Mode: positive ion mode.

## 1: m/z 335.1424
strong (above 20% of base peak) at m/z 84.0814 [C5H10N+] / 170.0966 / 335.1426 [precursor].
weak (below 20%) at m/z 157.0887 [C11H11N+•] / 171.1044 / 172.0759 [C11H10NO+] / 174.0914 [C11H12NO+] / 186.0917 [C12H12NO+] / 234.0584 [C12H12NO2S+] / 317.1311.
Call: [M+H]+ of C17H22N2O3S; a weak lead is 1-[5-(dimethylamino)naphthalen-1-yl]sulfonylpiperidin-3-ol, CN(C)c1cccc2c(S(=O)(=O)N3CCCC(O)C3)cccc12 or something close to it. Class: Naphthalenes. (p = 0.52). tR 23.3 min.
Candidates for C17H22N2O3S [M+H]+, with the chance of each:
  1-[5-(dimethylamino)naphthalen-1-yl]sulfonylpiperidin-3-ol, CN(C)c1cccc2c(S(=O)(=O)N3CCCC(O)C3)cccc12 (0.41)
  1-[5-(dimethylamino)naphthalen-1-yl]sulfonylpiperidin-4-ol, CN(C)c1cccc2c(S(=O)(=O)N3CCC(O)CC3)cccc12 (0.17)
  CN(C)c1cccc2c(S(=O)(=O)N3CCCC3CO)cccc12 (0.04)
  none of these (0.38)

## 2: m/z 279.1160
strong (above 20% of base peak) at m/z 157.0888 [C11H11N+•] / 172.0759 [C11H10NO+] / 264.0929 [C13H16N2O2S+•] / 279.1164 [precursor].
weak (below 20%) at m/z 170.0967 / 171.1044 / 172.1074 / 186.0916 [C12H12NO+ (C2H7NOS lost)] / 187.0954 / 265.0965.
Call: [M+H]+ of C14H18N2O2S; a weak lead is 5-(dimethylamino)-N,N-dimethylnaphthalene-1-sulfonamide, CN(C)c1cccc2c(S(=O)(=O)N(C)C)cccc12 or something close to it. Class: Naphthalenes. (p = 0.51). tR 23.2 min.
Candidates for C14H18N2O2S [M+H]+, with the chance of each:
  5-(dimethylamino)-N,N-dimethylnaphthalene-1-sulfonamide, CN(C)c1cccc2c(S(=O)(=O)N(C)C)cccc12 (0.18)
  5-(dimethylamino)-N-ethylnaphthalene-1-sulfonamide, CCNS(=O)(=O)c1cccc2c(N(C)C)cccc12 (0.18)
  none of these (0.64)

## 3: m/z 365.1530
strong (above 20% of base peak) at m/z 86.0971 [C5H12N+] / 157.0889 [C11H11N+•] / 170.0966 / 171.1043 / 172.0759 [C11H10NO+] / 174.0916 [C11H12NO+] / 186.0918 [C12H12NO+] / 234.0584 [C12H12NO2S+] / 350.1294 / 365.1534 [precursor].
Call: [M+H]+ of C18H24N2O4S; a weak lead is CC(C)CC(NS(=O)(=O)c1cccc2c(N(C)C)cccc12)C(=O)O or something close to it. (p = 0.52). tR 23.3 min.
Candidates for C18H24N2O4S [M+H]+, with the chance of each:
  CC(C)CC(NS(=O)(=O)c1cccc2c(N(C)C)cccc12)C(=O)O (0.34)
  CCC(C)C(NS(=O)(=O)c1cccc2c(N(C)C)cccc12)C(=O)O (0.14)
  none of these (0.52)

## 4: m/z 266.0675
strong (above 20% of base peak) at m/z 167.9938 [C7H6NS2+ (C6H10O lost)] / 251.0613.
weak (below 20%) at m/z 81.0705 [C6H9+] / 168.9972 / 171.1044 / 248.0563 [C13H14NS2+ (H2O lost)] / 252.0648.
Call: Tentatively 2-(1,3-benzothiazol-2-ylsulfanyl)cyclohexan-1-ol, OC1CCCCC1Sc1nc2ccccc2s1 (C13H15NOS2, [M+H]+). Class: Benzothiazoles. A better scan would help confirm this. (p = 0.60). tR 23.3 min.
Candidates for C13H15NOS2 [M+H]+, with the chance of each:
  2-(1,3-benzothiazol-2-ylsulfanyl)cyclohexan-1-ol, OC1CCCCC1Sc1nc2ccccc2s1 (0.60)
  none of these (0.40)

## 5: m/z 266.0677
strong (above 20% of base peak) at m/z 167.9938 [C7H6NS2+ (C6H10O lost)] / 251.0613.
weak (below 20%) at m/z 81.0705 [C6H9+] / 157.0892 / 168.9971 / 170.0965 / 171.1044 / 172.0757 / 248.0564 [C13H14NS2+ (H2O lost)] / 252.0644.
Call: Best ion formula, uncertain: C13H16NOS2+. A better scan would help confirm this. (p = 0.86). tR 23.3 min.

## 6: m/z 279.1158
strong (above 20% of base peak) at m/z 157.0888 [C11H11N+•] / 172.0759 [C11H10NO+] / 264.0929 [C13H16N2O2S+•] / 279.1164 [precursor].
weak (below 20%) at m/z 158.0923 / 170.0965 / 171.1044 / 172.1071 / 186.0915 [C12H12NO+ (C2H7NOS lost)] / 265.0962.
Call: [M+H]+ of C14H18N2O2S; a weak lead is 5-(dimethylamino)-N,N-dimethylnaphthalene-1-sulfonamide, CN(C)c1cccc2c(S(=O)(=O)N(C)C)cccc12 or something close to it. (p = 0.51). tR 23.2 min.
Candidates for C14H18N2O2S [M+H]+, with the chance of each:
  5-(dimethylamino)-N,N-dimethylnaphthalene-1-sulfonamide, CN(C)c1cccc2c(S(=O)(=O)N(C)C)cccc12 (0.18)
  5-(dimethylamino)-N-ethylnaphthalene-1-sulfonamide, CCNS(=O)(=O)c1cccc2c(N(C)C)cccc12 (0.18)
  none of these (0.64)

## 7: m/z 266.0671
strong (above 20% of base peak) at m/z 167.9938 [C7H6NS2+ (C6H10O lost)].
weak (below 20%) at m/z 81.0705 [C6H9+] / 168.9970 / 248.0562 / 251.0613.
Call: [M+H]+ of C13H15NOS2; a weak lead is 2-(1,3-benzothiazol-2-ylsulfanyl)cyclohexan-1-ol, OC1CCCCC1Sc1nc2ccccc2s1 or something close to it. (p = 0.52). tR 23.2 min.
Candidates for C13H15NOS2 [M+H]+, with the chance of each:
  2-(1,3-benzothiazol-2-ylsulfanyl)cyclohexan-1-ol, OC1CCCCC1Sc1nc2ccccc2s1 (0.46)
  none of these (0.54)

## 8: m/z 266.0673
strong (above 20% of base peak) at m/z 167.9938 [C7H6NS2+ (C6H10O lost)] / 251.0613.
weak (below 20%) at m/z 81.0705 [C6H9+] / 168.9970 / 248.0562 / 252.0646.
Call: Tentatively 2-(1,3-benzothiazol-2-ylsulfanyl)cyclohexan-1-ol, OC1CCCCC1Sc1nc2ccccc2s1 (C13H15NOS2, [M+H]+). A better scan would help confirm this. (p = 0.62). tR 23.3 min.
Candidates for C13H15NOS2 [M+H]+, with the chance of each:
  2-(1,3-benzothiazol-2-ylsulfanyl)cyclohexan-1-ol, OC1CCCCC1Sc1nc2ccccc2s1 (0.62)
  none of these (0.38)

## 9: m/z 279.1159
strong (above 20% of base peak) at m/z 157.0888 [C11H11N+•] / 172.0759 [C11H10NO+] / 264.0928 / 279.1165 [precursor].
weak (below 20%) at m/z 170.0966 / 171.1044 / 172.1073 / 186.0915 [C12H12NO+ (C2H7NOS lost)] / 187.0954 / 265.0958.
Call: The ion is C14H19N2O2S+. (p = 0.98). tR 23.2 min.

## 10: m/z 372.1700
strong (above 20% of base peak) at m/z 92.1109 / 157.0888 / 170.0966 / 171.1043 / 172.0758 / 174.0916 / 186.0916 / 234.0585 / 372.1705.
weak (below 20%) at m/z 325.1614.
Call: Likely calcium adduct ion: CaC13H33N2O5Cl+. (p = 0.51). tR 23.2 min.

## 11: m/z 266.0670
strong (above 20% of base peak) at m/z 167.9938 [C7H6NS2+ (C6H10O lost)].
weak (below 20%) at m/z 81.0705 [C6H9+] / 168.9972 / 248.0562 / 251.0611 / 266.0644.
Call: [M+H]+ of C13H15NOS2; a weak lead is 2-(1,3-benzothiazol-2-ylsulfanyl)cyclohexan-1-ol, OC1CCCCC1Sc1nc2ccccc2s1 or something close to it. (p = 0.52). tR 23.2 min.
Candidates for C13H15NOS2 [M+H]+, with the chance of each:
  2-(1,3-benzothiazol-2-ylsulfanyl)cyclohexan-1-ol, OC1CCCCC1Sc1nc2ccccc2s1 (0.46)
  none of these (0.54)

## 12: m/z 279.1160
strong (above 20% of base peak) at m/z 157.0888 [C11H11N+•] / 172.0759 [C11H10NO+] / 264.0929 [C13H16N2O2S+•] / 279.1165 [precursor].
weak (below 20%) at m/z 170.0968 / 171.1043 / 172.1071 / 186.0917 [C12H12NO+ (C2H7NOS lost)] / 187.0953 / 265.0960.
Call: [M+H]+ of C14H18N2O2S; a weak lead is 5-(dimethylamino)-N,N-dimethylnaphthalene-1-sulfonamide, CN(C)c1cccc2c(S(=O)(=O)N(C)C)cccc12 or something close to it. (p = 0.51). tR 23.3 min.
Candidates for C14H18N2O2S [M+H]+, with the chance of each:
  5-(dimethylamino)-N,N-dimethylnaphthalene-1-sulfonamide, CN(C)c1cccc2c(S(=O)(=O)N(C)C)cccc12 (0.18)
  5-(dimethylamino)-N-ethylnaphthalene-1-sulfonamide, CCNS(=O)(=O)c1cccc2c(N(C)C)cccc12 (0.18)
  none of these (0.64)

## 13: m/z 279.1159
strong (above 20% of base peak) at m/z 157.0887 [C11H11N+•] / 171.1043 / 172.0758 [C11H10NO+] / 264.0928 / 279.1163 [precursor].
weak (below 20%) at m/z 170.0965 / 172.1071 / 186.0914 [C12H12NO+ (C2H7NOS lost)] / 187.0946 / 265.0958.
Call: The ion is C14H19N2O2S+. Class: Naphthalenes. (p = 0.98). tR 23.3 min.

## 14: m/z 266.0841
strong (above 20% of base peak) at m/z 167.9938 / 251.0613 [C12H13NO3S+•] / 266.0857 [precursor].
weak (below 20%) at m/z 81.0706 [C6H9+] / 170.0967 / 171.1043 / 248.0565 / 252.0644.
Call: C13H16NO3S+; most likely C13H15NO3S as [M+H]+. No structure assigned. A better scan would help confirm this. (p = 0.85). tR 23.3 min.

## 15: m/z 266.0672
strong (above 20% of base peak) at m/z 167.9938 [C7H6NS2+ (C6H10O lost)] / 251.0612.
weak (below 20%) at m/z 81.0705 [C6H9+] / 168.9970 / 248.0565 [C13H14NS2+ (H2O lost)] / 266.0656 [precursor].
Call: Tentatively 2-(1,3-benzothiazol-2-ylsulfanyl)cyclohexan-1-ol, OC1CCCCC1Sc1nc2ccccc2s1 (C13H15NOS2, [M+H]+). Class: Benzothiazoles. A better scan would help confirm this. (p = 0.62). tR 23.3 min.
Candidates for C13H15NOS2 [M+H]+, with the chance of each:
  2-(1,3-benzothiazol-2-ylsulfanyl)cyclohexan-1-ol, OC1CCCCC1Sc1nc2ccccc2s1 (0.62)
  none of these (0.38)

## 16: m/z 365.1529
strong (above 20% of base peak) at m/z 86.0971 [C5H12N+] / 157.0888 [C11H11N+•] / 170.0966 / 171.1042 / 172.0758 [C11H10NO+] / 174.0915 [C11H12NO+] / 186.0915 [C12H12NO+] / 234.0587 [C12H12NO2S+] / 350.1297 / 365.1535 [precursor].
Call: [M+H]+ of C18H24N2O4S; a weak lead is CC(C)CC(NS(=O)(=O)c1cccc2c(N(C)C)cccc12)C(=O)O or something close to it. (p = 0.52). tR 23.3 min.
Candidates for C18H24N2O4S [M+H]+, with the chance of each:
  CC(C)CC(NS(=O)(=O)c1cccc2c(N(C)C)cccc12)C(=O)O (0.34)
  CCC(C)C(NS(=O)(=O)c1cccc2c(N(C)C)cccc12)C(=O)O (0.14)
  none of these (0.52)

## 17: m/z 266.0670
strong (above 20% of base peak) at m/z 167.9938 [C7H6NS2+ (C6H10O lost)].
weak (below 20%) at m/z 81.0705 [C6H9+] / 168.9968 / 248.0564 [C13H14NS2+ (H2O lost)] / 251.0610 / 266.0653 [precursor].
Call: [M+H]+ of C13H15NOS2; a weak lead is 2-(1,3-benzothiazol-2-ylsulfanyl)cyclohexan-1-ol, OC1CCCCC1Sc1nc2ccccc2s1 or something close to it. (p = 0.52). tR 23.2 min.
Candidates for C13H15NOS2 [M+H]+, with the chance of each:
  2-(1,3-benzothiazol-2-ylsulfanyl)cyclohexan-1-ol, OC1CCCCC1Sc1nc2ccccc2s1 (0.46)
  none of these (0.54)

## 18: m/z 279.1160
strong (above 20% of base peak) at m/z 157.0888 [C11H11N+•] / 171.1044 / 172.0759 [C11H10NO+] / 264.0930 [C13H16N2O2S+•] / 279.1165 [precursor].
weak (below 20%) at m/z 170.0967 / 172.1074 / 186.0915 [C12H12NO+ (C2H7NOS lost)] / 187.0951 / 265.0959.
Call: [M+H]+ of C14H18N2O2S; a weak lead is 5-(dimethylamino)-N,N-dimethylnaphthalene-1-sulfonamide, CN(C)c1cccc2c(S(=O)(=O)N(C)C)cccc12 or something close to it. Class: Naphthalenes. (p = 0.51). tR 23.3 min.
Candidates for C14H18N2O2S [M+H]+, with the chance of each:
  5-(dimethylamino)-N,N-dimethylnaphthalene-1-sulfonamide, CN(C)c1cccc2c(S(=O)(=O)N(C)C)cccc12 (0.18)
  5-(dimethylamino)-N-ethylnaphthalene-1-sulfonamide, CCNS(=O)(=O)c1cccc2c(N(C)C)cccc12 (0.18)
  none of these (0.64)

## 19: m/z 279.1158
strong (above 20% of base peak) at m/z 157.0887 [C11H11N+•] / 172.0758 [C11H10NO+] / 264.0928 [C13H16N2O2S+•] / 279.1164 [precursor].
weak (below 20%) at m/z 158.0920 / 170.0966 / 171.1044 / 172.1076 / 186.0916 [C12H12NO+ (C2H7NOS lost)] / 265.0954.
Call: [M+H]+ of C14H18N2O2S; a weak lead is 5-(dimethylamino)-N,N-dimethylnaphthalene-1-sulfonamide, CN(C)c1cccc2c(S(=O)(=O)N(C)C)cccc12 or something close to it. Class: Naphthalenes. (p = 0.51). tR 23.2 min.
Candidates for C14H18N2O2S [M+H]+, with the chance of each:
  5-(dimethylamino)-N,N-dimethylnaphthalene-1-sulfonamide, CN(C)c1cccc2c(S(=O)(=O)N(C)C)cccc12 (0.18)
  5-(dimethylamino)-N-ethylnaphthalene-1-sulfonamide, CCNS(=O)(=O)c1cccc2c(N(C)C)cccc12 (0.18)
  none of these (0.64)

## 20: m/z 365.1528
strong (above 20% of base peak) at m/z 86.0971 [C5H12N+] / 157.0889 [C11H11N+•] / 170.0966 / 171.1045 / 172.0759 [C11H10NO+] / 174.0916 [C11H12NO+] / 186.0916 [C12H12NO+] / 234.0587 [C12H12NO2S+] / 350.1294 / 365.1534 [precursor].
Call: [M+H]+ of C18H24N2O4S; a weak lead is CC(C)CC(NS(=O)(=O)c1cccc2c(N(C)C)cccc12)C(=O)O or something close to it. (p = 0.52). tR 23.2 min.
Candidates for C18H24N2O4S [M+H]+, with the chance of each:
  CC(C)CC(NS(=O)(=O)c1cccc2c(N(C)C)cccc12)C(=O)O (0.34)
  CCC(C)C(NS(=O)(=O)c1cccc2c(N(C)C)cccc12)C(=O)O (0.14)
  none of these (0.52)

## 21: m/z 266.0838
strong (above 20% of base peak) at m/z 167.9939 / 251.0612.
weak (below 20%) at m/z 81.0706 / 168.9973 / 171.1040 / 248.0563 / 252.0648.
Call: Best ion formula, uncertain: C13H16NO3S+. A better scan would help confirm this. Much of the strong signal is not assigned to this ion. tR 23.3 min.

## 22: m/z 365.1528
strong (above 20% of base peak) at m/z 86.0971 [C5H12N+] / 157.0888 [C11H11N+•] / 170.0965 / 171.1043 / 172.0759 [C11H10NO+] / 174.0916 [C11H12NO+] / 186.0916 [C12H12NO+] / 234.0586 [C12H12NO2S+] / 350.1298 / 365.1534 [precursor].
Call: [M+H]+ of C18H24N2O4S; a weak lead is CC(C)CC(NS(=O)(=O)c1cccc2c(N(C)C)cccc12)C(=O)O or something close to it. (p = 0.52). tR 23.2 min.
Candidates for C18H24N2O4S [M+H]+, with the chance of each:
  CC(C)CC(NS(=O)(=O)c1cccc2c(N(C)C)cccc12)C(=O)O (0.34)
  CCC(C)C(NS(=O)(=O)c1cccc2c(N(C)C)cccc12)C(=O)O (0.14)
  none of these (0.52)

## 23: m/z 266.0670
strong (above 20% of base peak) at m/z 167.9938 [C7H6NS2+ (C6H10O lost)].
weak (below 20%) at m/z 81.0705 [C6H9+] / 168.9972 / 248.0563 / 266.0659 [precursor].
Call: [M+H]+ of C13H15NOS2; a weak lead is 2-(1,3-benzothiazol-2-ylsulfanyl)cyclohexan-1-ol, OC1CCCCC1Sc1nc2ccccc2s1 or something close to it. (p = 0.52). tR 23.2 min.
Candidates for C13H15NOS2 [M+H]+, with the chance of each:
  2-(1,3-benzothiazol-2-ylsulfanyl)cyclohexan-1-ol, OC1CCCCC1Sc1nc2ccccc2s1 (0.46)
  none of these (0.54)

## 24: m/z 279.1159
strong (above 20% of base peak) at m/z 157.0889 [C11H11N+•] / 171.1044 / 172.0759 [C11H10NO+] / 264.0928 [C13H16N2O2S+•] / 279.1164 [precursor].
weak (below 20%) at m/z 170.0964 / 172.1072 / 186.0916 [C12H12NO+ (C2H7NOS lost)] / 187.0953 / 265.0962.
Call: [M+H]+ of C14H18N2O2S; a weak lead is 5-(dimethylamino)-N,N-dimethylnaphthalene-1-sulfonamide, CN(C)c1cccc2c(S(=O)(=O)N(C)C)cccc12 or something close to it. (p = 0.51). tR 23.3 min.
Candidates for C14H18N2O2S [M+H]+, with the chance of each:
  5-(dimethylamino)-N,N-dimethylnaphthalene-1-sulfonamide, CN(C)c1cccc2c(S(=O)(=O)N(C)C)cccc12 (0.18)
  5-(dimethylamino)-N-ethylnaphthalene-1-sulfonamide, CCNS(=O)(=O)c1cccc2c(N(C)C)cccc12 (0.18)
  none of these (0.64)

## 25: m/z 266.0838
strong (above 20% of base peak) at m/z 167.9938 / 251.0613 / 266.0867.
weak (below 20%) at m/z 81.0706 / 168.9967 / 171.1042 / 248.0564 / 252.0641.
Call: C13H16NO3S+; most likely C13H15NO3S as [M+H]+. No structure assigned. tR 23.3 min.

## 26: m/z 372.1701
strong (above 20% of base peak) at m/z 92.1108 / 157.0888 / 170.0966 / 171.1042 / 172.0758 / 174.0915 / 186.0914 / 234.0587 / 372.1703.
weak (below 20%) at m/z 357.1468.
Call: Likely calcium adduct ion: CaC13H33N2O5Cl+. (p = 0.51). tR 23.2 min.

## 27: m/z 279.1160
strong (above 20% of base peak) at m/z 157.0888 [C11H11N+•] / 172.0758 [C11H10NO+] / 264.0928 / 279.1164 [precursor].
weak (below 20%) at m/z 158.0923 / 170.0965 / 171.1044 / 172.1070 / 186.0917 [C12H12NO+ (C2H7NOS lost)] / 265.0958.
Call: The ion is C14H19N2O2S+. Class: Naphthalenes. (p = 0.98). tR 23.3 min.

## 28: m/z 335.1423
strong (above 20% of base peak) at m/z 84.0815 [C5H10N+] / 170.0966 / 174.0916 [C11H12NO+] / 186.0916 [C12H12NO+] / 335.1427 [precursor].
weak (below 20%) at m/z 157.0889 [C11H11N+•] / 171.1045 / 172.0758 [C11H10NO+] / 234.0584 [C12H12NO2S+] / 317.1322 [C17H21N2O2S+ (H2O lost)].
Call: [M+H]+ of C17H22N2O3S; a weak lead is 1-[5-(dimethylamino)naphthalen-1-yl]sulfonylpiperidin-3-ol, CN(C)c1cccc2c(S(=O)(=O)N3CCCC(O)C3)cccc12 or something close to it. Class: Naphthalenes. (p = 0.52). tR 23.2 min.
Candidates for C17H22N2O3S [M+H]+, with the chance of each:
  1-[5-(dimethylamino)naphthalen-1-yl]sulfonylpiperidin-3-ol, CN(C)c1cccc2c(S(=O)(=O)N3CCCC(O)C3)cccc12 (0.41)
  1-[5-(dimethylamino)naphthalen-1-yl]sulfonylpiperidin-4-ol, CN(C)c1cccc2c(S(=O)(=O)N3CCC(O)CC3)cccc12 (0.17)
  CN(C)c1cccc2c(S(=O)(=O)N3CCCC3CO)cccc12 (0.04)
  none of these (0.38)

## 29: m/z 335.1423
strong (above 20% of base peak) at m/z 84.0814 [C5H10N+] / 170.0966 / 174.0916 [C11H12NO+] / 186.0916 [C12H12NO+] / 335.1425 [precursor].
weak (below 20%) at m/z 157.0887 [C11H11N+•] / 171.1043 / 172.0759 [C11H10NO+] / 234.0582 / 317.1321.
Call: [M+H]+ of C17H22N2O3S; a weak lead is 1-[5-(dimethylamino)naphthalen-1-yl]sulfonylpiperidin-3-ol, CN(C)c1cccc2c(S(=O)(=O)N3CCCC(O)C3)cccc12 or something close to it. Class: Naphthalenes. (p = 0.52). tR 23.3 min.
Candidates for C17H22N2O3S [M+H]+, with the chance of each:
  1-[5-(dimethylamino)naphthalen-1-yl]sulfonylpiperidin-3-ol, CN(C)c1cccc2c(S(=O)(=O)N3CCCC(O)C3)cccc12 (0.41)
  1-[5-(dimethylamino)naphthalen-1-yl]sulfonylpiperidin-4-ol, CN(C)c1cccc2c(S(=O)(=O)N3CCC(O)CC3)cccc12 (0.17)
  CN(C)c1cccc2c(S(=O)(=O)N3CCCC3CO)cccc12 (0.04)
  none of these (0.38)

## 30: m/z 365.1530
strong (above 20% of base peak) at m/z 86.0971 [C5H12N+] / 157.0887 [C11H11N+•] / 170.0966 / 171.1043 / 172.0759 [C11H10NO+] / 174.0916 [C11H12NO+] / 186.0916 [C12H12NO+] / 234.0586 [C12H12NO2S+] / 350.1299 [C17H22N2O4S+•] / 365.1535 [precursor].
Call: [M+H]+ of C18H24N2O4S; a weak lead is CC(C)CC(NS(=O)(=O)c1cccc2c(N(C)C)cccc12)C(=O)O or something close to it. (p = 0.52). tR 23.2 min.
Candidates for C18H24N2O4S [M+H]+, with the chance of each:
  CC(C)CC(NS(=O)(=O)c1cccc2c(N(C)C)cccc12)C(=O)O (0.34)
  CCC(C)C(NS(=O)(=O)c1cccc2c(N(C)C)cccc12)C(=O)O (0.14)
  none of these (0.52)

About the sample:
Source given for the study: environmental samples
Material: fracking fluid
Method: amino acid targeted analysis
Dataset: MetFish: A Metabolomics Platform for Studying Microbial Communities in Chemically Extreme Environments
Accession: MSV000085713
